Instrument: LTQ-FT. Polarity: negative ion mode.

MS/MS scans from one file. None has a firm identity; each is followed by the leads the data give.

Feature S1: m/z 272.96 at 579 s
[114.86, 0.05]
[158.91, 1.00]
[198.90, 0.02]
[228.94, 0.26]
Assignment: Reads as inorganic or metal-containing ion. Estimated probability 0.65.

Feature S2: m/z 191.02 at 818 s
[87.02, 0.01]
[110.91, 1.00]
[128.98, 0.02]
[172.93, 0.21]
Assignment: Ion formula probably C6H7O7-.

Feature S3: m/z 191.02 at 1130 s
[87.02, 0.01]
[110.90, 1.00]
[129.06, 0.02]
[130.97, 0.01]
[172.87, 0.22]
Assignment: Ion formula probably C6H7O7-.

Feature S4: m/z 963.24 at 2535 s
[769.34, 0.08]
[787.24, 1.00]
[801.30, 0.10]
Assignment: Ion formula probably C43H47O25-. Estimated probability 0.67.

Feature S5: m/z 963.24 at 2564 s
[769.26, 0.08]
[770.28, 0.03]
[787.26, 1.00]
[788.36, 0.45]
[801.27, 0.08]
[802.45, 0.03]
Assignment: Ion formula probably C43H47O25-. Estimated probability 0.59.

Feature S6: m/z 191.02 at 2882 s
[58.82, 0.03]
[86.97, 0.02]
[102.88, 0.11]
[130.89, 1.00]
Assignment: Ion formula probably C6H7O7-.

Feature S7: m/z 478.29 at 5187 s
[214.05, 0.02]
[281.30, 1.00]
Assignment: Ion formula probably C23H45NO7P-.
